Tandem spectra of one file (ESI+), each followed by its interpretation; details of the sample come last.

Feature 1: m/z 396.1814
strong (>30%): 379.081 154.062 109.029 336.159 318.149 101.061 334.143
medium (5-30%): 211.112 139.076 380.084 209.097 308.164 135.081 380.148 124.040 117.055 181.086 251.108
Small ions: 135.081 C9H11O+, 124.040 C6H6NO2+, 117.055 C5H9O3+, 109.029 C6H5O2+, 101.061 C5H9O2+. Eluted at 5.9 min.

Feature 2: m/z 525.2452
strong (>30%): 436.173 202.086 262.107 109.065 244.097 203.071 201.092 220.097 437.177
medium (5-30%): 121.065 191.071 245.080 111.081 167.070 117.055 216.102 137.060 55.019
Small ions: 121.065 C8H9O+, 117.055 C5H9O3+, 111.081 C7H11O+, 109.065 C7H9O+. Eluted at 5.9 min.

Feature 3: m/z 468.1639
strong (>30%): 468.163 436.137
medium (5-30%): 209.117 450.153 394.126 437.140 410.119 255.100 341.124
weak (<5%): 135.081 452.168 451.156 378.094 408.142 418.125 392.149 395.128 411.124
Best ion formula, uncertain: C23H27NNaO8+. This ion alone may not settle the call. Eluted at 5.9 min.
Annotated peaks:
  468.163 C23H27NNaO8+ precursor
  450.153 C23H25NNaO7+ loss of H2O
  436.137 C22H23NNaO7+ loss of CH4O
  408.142 C21H23NNaO6+ loss of C2H4O2
  394.126 C20H21NNaO6+ loss of C3H6O2
  392.149 C21H23NNaO5+ loss of C2H4O3
  341.124 C16H21O8+
  255.100 C14H16NaO3+
  209.117 C12H17O3+
  135.081 C9H11O+

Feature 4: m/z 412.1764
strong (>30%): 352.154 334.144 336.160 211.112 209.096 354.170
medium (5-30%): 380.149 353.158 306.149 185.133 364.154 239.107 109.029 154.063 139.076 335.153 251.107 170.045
Reads as metal adduct ion. Eluted at 5.9 min.

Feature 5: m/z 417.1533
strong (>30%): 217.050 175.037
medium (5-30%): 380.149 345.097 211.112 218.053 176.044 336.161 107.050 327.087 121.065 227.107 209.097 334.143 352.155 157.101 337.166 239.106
Small ions: 157.101 C12H13+, 121.065 C8H9O+, 107.050 C7H7O+. Eluted at 5.9 min.

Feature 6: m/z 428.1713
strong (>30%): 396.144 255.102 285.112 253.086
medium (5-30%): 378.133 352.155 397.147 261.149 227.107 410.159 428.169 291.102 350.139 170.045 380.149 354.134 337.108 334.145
Best ion formula, uncertain: C23H26NO7+. This ion alone may not settle the call. Eluted at 5.9 min.
Annotated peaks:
  428.169 C23H26NO7+ precursor
  396.144 C22H22NO6+ loss of CH4O
  378.133 C22H20NO5+ loss of CH6O2
  354.134 C20H20NO5+ loss of C3H6O2
  352.155 C21H22NO4+ loss of C2H4O3
  350.139 C21H20NO4+ loss of C2H6O3
  337.108 C20H17O5+ loss of C3H9NO2
  334.145 C21H20NO3+ loss of C2H6O4
  291.102 C19H15O3+
  285.112 C17H17O4+
  261.149 C16H21O3+
  255.102 C16H15O3+
  253.086 C16H13O3+
  227.107 C15H15O2+
  170.045 C7H8NO4+

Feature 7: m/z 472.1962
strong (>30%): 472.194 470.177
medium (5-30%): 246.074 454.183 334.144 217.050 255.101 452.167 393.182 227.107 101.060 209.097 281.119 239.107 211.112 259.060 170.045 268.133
Small ions: 101.060 C5H9O2+. Eluted at 6.0 min.

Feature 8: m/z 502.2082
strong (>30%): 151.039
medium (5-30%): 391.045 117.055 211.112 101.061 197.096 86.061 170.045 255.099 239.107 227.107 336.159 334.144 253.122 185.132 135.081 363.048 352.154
Small ions: 135.081 C9H11O+, 117.055 C5H9O3+, 101.061 C5H9O2+, 86.061 C4H8NO+. Eluted at 6.0 min.

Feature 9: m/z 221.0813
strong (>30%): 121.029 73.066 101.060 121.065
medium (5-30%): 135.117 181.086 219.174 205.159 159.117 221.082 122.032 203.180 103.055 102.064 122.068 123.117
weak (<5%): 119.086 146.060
Likely formula C12H12O4 ([M+H]+, ion C12H13O4+). Eluted at 6.0 min.
Annotated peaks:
  221.082 C12H13O4+ precursor
  121.065 C8H9O+
  121.029 C7H5O2+
  119.086 C9H11+
  103.055 C8H7+
  101.060 C5H9O2+
  73.066 C4H9O+

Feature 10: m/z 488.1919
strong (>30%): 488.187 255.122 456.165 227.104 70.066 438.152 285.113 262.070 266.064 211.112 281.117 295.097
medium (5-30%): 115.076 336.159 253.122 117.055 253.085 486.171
Losses from the precursor: C8H13NO5 to 285.113. Small ions: 117.055 C5H9O3+, 115.076 C6H11O2+. Eluted at 6.0 min.

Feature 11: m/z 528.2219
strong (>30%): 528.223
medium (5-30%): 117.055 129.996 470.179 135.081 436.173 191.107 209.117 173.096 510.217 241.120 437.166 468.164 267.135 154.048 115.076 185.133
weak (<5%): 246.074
Small ions: 135.081 C9H11O+, 117.055 C5H9O3+, 115.076 C6H11O2+. Eluted at 6.0 min.

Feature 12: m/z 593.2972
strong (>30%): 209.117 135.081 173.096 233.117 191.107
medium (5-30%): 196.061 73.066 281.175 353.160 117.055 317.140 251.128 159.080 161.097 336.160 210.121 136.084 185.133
Small ions: 135.081 C9H11O+, 117.055 C5H9O3+. Eluted at 6.1 min.

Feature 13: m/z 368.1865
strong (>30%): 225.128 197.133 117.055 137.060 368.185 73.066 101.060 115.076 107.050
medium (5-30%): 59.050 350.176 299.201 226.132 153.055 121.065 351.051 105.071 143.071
Best ion formula, uncertain: C22H26NO4+. Eluted at 6.1 min.
Annotated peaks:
  368.185 C22H26NO4+ precursor
  350.176 C22H24NO3+ loss of H2O
  225.128 C16H17O+
  197.133 C15H17+
  153.055 C8H9O3+
  143.071 C7H11O3+
  137.060 C8H9O2+
  121.065 C8H9O+
  117.055 C5H9O3+
  115.076 C6H11O2+
  107.050 C7H7O+
  105.071 C8H9+
  101.060 C5H9O2+
  73.066 C4H9O+
  59.050 C3H7O+

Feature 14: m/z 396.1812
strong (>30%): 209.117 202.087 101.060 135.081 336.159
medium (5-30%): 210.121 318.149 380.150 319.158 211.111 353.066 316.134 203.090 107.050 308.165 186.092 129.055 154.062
Best ion formula, uncertain: C23H26NO5+. This ion alone may not settle the call. Eluted at 6.1 min.
Annotated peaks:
  380.150 C22H22NO5+ loss of CH4
  336.159 C21H22NO3+ loss of C2H4O2
  319.158 C21H21NO2+•
  318.149 C21H20NO2+ loss of C2H6O3
  316.134 C21H18NO2+ loss of C2H8O3
  308.165 C20H22NO2+ loss of C3H4O3
  209.117 C12H17O3+
  202.087 C12H12NO2+
  186.092 C12H12NO+
  154.062 C8H10O3+•
  135.081 C9H11O+
  129.055 C6H9O3+
  107.050 C7H7O+
  101.060 C5H9O2+

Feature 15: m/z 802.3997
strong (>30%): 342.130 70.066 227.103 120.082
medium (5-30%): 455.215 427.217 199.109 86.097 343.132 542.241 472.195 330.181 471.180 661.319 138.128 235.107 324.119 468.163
Small ions: 138.128 C9H16N+, 120.082 C8H10N+, 86.097 C5H12N+. Eluted at 6.1 min.

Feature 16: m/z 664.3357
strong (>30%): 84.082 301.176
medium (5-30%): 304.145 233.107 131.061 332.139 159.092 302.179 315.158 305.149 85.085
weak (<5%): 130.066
Small ions: 159.092 C10H11N2+, 131.061 C8H7N2+, 84.082 C5H10N+. Eluted at 6.1 min.

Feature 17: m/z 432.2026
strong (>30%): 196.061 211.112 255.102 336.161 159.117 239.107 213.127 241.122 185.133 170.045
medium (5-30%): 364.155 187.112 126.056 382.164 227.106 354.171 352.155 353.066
Probably not a sample metabolite as such: calcium adduct ion, CaC17H34N3O7+. Eluted at 6.1 min.

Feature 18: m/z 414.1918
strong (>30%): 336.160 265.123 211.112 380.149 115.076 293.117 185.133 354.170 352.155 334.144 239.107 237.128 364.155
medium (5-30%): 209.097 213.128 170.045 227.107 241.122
Likely formula C23H27NO6 ([M+H]+, ion C23H28NO6+). Eluted at 6.1 min.
Annotated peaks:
  380.149 C22H22NO5+ loss of CH6O
  364.155 C22H22NO4+ loss of CH6O2
  354.170 C21H24NO4+ loss of C2H4O2
  352.155 C21H22NO4+ loss of C2H6O2
  336.160 C21H22NO3+ loss of C2H6O3
  334.144 C21H20NO3+ loss of C2H8O3
  265.123 C18H17O2+
  239.107 C16H15O2+
  237.128 C17H17O+
  227.107 C15H15O2+
  213.128 C15H17O+
  211.112 C15H15O+
  209.097 C15H13O+
  185.133 C14H17+
  170.045 C7H8NO4+
  115.076 C6H11O2+

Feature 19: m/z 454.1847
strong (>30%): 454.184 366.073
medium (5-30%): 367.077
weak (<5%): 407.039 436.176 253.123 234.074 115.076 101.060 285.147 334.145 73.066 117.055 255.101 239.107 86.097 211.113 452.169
Losses from the precursor: H2O to 436.176. Small ions: 117.055 C5H9O3+, 115.076 C6H11O2+, 101.060 C5H9O2+, 86.097 C5H12N+, 73.066 C4H9O+. Formula candidates: C17H32N3O9S+ (82% of fragment height). Eluted at 6.1 min.

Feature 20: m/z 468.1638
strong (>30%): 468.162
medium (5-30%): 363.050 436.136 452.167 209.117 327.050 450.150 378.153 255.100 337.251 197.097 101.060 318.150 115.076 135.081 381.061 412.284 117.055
Best ion formula, uncertain: C23H27NNaO8+. This ion alone may not settle the call. Eluted at 6.1 min.
Annotated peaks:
  468.162 C23H27NNaO8+ precursor
  436.136 C22H23NNaO7+ loss of CH4O
  318.150 C21H20NO2+
  255.100 C14H16NaO3+
  209.117 C12H17O3+
  197.097 C14H13O+
  135.081 C9H11O+
  117.055 C5H9O3+
  115.076 C6H11O2+
  101.060 C5H9O2+

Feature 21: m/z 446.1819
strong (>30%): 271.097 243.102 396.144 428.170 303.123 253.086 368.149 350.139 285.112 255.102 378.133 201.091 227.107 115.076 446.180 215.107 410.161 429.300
Best ion formula, uncertain: C23H28NO8+. Eluted at 6.1 min.
Annotated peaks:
  446.180 C23H28NO8+ precursor
  428.170 C23H26NO7+ loss of H2O
  410.161 C23H24NO6+ loss of 2 H2O
  396.144 C22H22NO6+ loss of CH6O2
  378.133 C19H22O8+•
  368.149 C21H22NO5+ loss of C2H6O3
  350.139 C21H20NO4+ loss of C2H8O4
  303.123 C17H19O5+
  271.097 C16H15O4+
  255.102 C16H15O3+
  253.086 C16H13O3+
  243.102 C15H15O3+
  227.107 C15H15O2+
  215.107 C14H15O2+
  201.091 C13H13O2+
  115.076 C6H11O2+

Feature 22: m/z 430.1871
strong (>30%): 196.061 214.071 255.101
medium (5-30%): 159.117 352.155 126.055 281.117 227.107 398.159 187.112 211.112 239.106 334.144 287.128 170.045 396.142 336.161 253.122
Probably not a sample metabolite as such: calcium adduct ion, CaC16H37NO7Cl+. Eluted at 6.1 min.

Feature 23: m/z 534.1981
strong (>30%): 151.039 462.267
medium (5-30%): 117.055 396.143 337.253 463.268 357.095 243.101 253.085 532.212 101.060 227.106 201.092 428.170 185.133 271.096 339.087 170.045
Small ions: 117.055 C5H9O3+, 101.060 C5H9O2+. Eluted at 6.1 min.

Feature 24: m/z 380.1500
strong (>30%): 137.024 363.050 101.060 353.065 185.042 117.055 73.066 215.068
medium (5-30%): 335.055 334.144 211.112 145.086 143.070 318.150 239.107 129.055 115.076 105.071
Small ions: 145.086 C7H13O3+, 129.055 C6H9O3+, 117.055 C5H9O3+, 115.076 C6H11O2+, 105.071 C8H9+, 101.060 C5H9O2+. Eluted at 6.2 min.

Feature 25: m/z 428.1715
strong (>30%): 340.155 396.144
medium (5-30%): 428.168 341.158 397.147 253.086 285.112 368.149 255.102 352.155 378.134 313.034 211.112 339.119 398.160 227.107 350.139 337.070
Reads as metal adduct ion. Eluted at 6.2 min.

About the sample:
Source: Fusarium fujikuroi
Mass spectrometer: Q Exactive
Material: culture extract
Medium: low-nitrogen ICI medium (6 mM NH4NO3)
Treatment: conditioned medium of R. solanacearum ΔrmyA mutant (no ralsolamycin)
Title: Fusarium
